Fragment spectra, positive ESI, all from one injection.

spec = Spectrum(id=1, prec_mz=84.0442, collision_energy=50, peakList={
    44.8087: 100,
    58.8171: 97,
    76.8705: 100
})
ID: Tentative composition C4H6NO+. This scan alone may not settle the call. The spectrum may be mixed. Retention time: 7.1 min.

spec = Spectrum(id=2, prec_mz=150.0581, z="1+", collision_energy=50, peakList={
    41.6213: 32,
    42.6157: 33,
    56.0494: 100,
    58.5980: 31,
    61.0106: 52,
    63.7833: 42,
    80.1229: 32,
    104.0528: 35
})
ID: Likely formula C5H11NO2S ([M+H]+, ion C5H12NO2S+). Retention time: 7.0 min.
Assigned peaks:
- 56.0494 = C3H6N+ (C2H6O2S lost)
- 61.0106 = C2H5S+ (C3H7NO2 lost)
- 104.0528 = C4H10NS+ (CH2O2 lost)
Structure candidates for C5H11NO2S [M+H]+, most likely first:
- Methionine, CSCCC(N)C(=O)O, p=0.32
- other, p=0.68

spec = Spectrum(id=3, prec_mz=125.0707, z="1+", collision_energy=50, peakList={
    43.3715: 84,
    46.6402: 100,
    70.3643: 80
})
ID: Tentative composition C6H9N2O+. This ion alone may not settle the call. Much of the strong signal is not assigned to this ion. The spectrum may be mixed. Retention time: 7.2 min.

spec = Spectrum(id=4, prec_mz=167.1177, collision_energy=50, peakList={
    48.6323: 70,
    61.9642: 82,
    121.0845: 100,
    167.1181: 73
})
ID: Tentative composition C9H15N2O+. Possibly formed in the source. Much of the strong signal is not assigned to this ion. The spectrum may be mixed. Retention time: 7.0 min.

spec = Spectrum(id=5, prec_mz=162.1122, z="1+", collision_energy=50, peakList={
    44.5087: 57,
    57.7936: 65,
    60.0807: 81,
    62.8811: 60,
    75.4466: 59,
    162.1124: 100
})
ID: The ion is C7H16NO3+. This scan alone may not settle the call. Much of the strong signal is not assigned to this ion. Retention time: 7.0 min.

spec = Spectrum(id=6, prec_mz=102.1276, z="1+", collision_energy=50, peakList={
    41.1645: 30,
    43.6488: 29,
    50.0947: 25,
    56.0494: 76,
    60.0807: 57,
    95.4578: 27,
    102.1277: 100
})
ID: The ion is C6H16N+. This scan alone may not settle the call. Retention time: 7.0 min.

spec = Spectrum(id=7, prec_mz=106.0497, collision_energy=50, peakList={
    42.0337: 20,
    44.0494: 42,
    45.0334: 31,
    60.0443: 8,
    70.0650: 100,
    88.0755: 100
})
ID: Likely formula C3H7NO3 ([M+H]+, ion C3H8NO3+). Much of the strong signal is not assigned to this ion. The spectrum may be mixed. Retention time: 7.0 min.

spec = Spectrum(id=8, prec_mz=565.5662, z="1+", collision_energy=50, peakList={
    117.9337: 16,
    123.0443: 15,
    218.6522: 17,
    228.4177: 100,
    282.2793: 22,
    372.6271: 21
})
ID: The ion is C36H73N2O2+. This scan alone may not settle the call. Much of the strong signal is not assigned to this ion. Retention time: 7.0 min.

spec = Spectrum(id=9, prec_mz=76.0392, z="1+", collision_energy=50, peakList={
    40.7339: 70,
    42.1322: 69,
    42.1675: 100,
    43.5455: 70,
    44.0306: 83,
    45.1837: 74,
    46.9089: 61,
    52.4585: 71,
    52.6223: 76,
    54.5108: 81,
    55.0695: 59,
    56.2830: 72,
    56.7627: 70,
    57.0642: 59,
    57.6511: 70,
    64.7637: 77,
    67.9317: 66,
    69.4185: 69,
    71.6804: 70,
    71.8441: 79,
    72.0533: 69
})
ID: Tentative composition C2H6NO2+. Much of the strong signal is not assigned to this ion. Retention time: 7.1 min.

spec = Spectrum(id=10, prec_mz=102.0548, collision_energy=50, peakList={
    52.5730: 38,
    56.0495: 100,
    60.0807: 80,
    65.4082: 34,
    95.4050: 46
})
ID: The ion is C4H8NO2+. This scan alone may not settle the call. The spectrum may be mixed. Retention time: 7.2 min.

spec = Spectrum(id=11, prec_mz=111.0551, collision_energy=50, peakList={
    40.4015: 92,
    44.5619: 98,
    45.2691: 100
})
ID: Tentative composition C5H7N2O+. Possibly formed in the source. The spectrum may be mixed. Retention time: 7.1 min.

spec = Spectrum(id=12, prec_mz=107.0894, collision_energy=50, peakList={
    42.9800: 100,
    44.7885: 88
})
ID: The ion is C4H12NO2+. What was isolated is the M+1 isotope of that ion. Retention time: 7.0 min.

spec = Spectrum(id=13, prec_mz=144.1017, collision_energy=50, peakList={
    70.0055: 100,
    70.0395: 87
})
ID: The ion is C7H14NO2+. This scan alone may not settle the call. The spectrum may be mixed. Retention time: 7.1 min.

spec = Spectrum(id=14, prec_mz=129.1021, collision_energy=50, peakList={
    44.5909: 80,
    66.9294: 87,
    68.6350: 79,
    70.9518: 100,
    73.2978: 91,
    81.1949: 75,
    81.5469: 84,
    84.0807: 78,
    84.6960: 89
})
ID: Likely formula C6H12N2O ([M+H]+, ion C6H13N2O+). Much of the strong signal is not assigned to this ion. Retention time: 7.1 min.

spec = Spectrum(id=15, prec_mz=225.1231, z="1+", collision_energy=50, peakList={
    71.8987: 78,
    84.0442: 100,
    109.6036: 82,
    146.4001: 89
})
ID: The ion is C11H17N2O3+. This scan alone may not settle the call. Much of the strong signal is not assigned to this ion. Retention time: 7.1 min.

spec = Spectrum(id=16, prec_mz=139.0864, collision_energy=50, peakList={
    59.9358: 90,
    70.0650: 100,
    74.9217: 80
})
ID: Likely formula C7H10N2O ([M+H]+, ion C7H11N2O+). The spectrum may be mixed. Retention time: 6.9 min.

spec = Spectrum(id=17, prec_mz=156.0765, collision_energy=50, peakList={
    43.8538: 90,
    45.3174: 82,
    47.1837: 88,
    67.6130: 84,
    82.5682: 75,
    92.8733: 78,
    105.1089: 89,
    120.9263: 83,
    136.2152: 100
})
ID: The ion is C6H10N3O2+. This scan alone may not settle the call. Much of the strong signal is not assigned to this ion. Retention time: 6.9 min.

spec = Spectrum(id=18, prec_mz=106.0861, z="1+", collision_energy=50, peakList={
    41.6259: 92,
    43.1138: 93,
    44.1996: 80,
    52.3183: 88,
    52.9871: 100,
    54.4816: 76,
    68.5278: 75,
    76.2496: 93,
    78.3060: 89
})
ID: The ion is C4H12NO2+. This scan alone may not settle the call. Much of the strong signal is not assigned to this ion. Retention time: 6.9 min.

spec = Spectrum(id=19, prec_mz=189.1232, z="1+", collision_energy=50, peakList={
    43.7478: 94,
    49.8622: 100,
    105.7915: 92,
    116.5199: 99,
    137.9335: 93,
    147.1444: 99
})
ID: The ion is C8H17N2O3+. This scan alone may not settle the call. Much of the strong signal is not assigned to this ion. Retention time: 7.2 min.

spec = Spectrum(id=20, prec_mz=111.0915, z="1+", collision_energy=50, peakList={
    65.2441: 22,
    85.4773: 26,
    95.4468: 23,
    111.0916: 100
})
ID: Tentative composition C6H11N2+. This ion alone may not settle the call. Retention time: 7.0 min.

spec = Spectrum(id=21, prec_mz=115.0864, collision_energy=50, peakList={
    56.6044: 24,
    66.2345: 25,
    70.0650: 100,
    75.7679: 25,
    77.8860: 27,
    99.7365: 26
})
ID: The ion is C5H11N2O+. This scan alone may not settle the call. Much of the strong signal is not assigned to this ion. Retention time: 6.9 min.

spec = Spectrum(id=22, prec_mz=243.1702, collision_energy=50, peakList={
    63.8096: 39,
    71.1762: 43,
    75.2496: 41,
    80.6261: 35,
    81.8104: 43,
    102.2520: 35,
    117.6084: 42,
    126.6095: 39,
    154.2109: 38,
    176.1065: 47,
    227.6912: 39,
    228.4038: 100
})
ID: The ion is C12H23N2O3+. This scan alone may not settle the call. Much of the strong signal is not assigned to this ion. The spectrum may be mixed. Retention time: 7.1 min.

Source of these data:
MS platform: Thermo Orbitrap Exploris 240
Run type: blank
Sample metadata: material: Bacterial cells
Title: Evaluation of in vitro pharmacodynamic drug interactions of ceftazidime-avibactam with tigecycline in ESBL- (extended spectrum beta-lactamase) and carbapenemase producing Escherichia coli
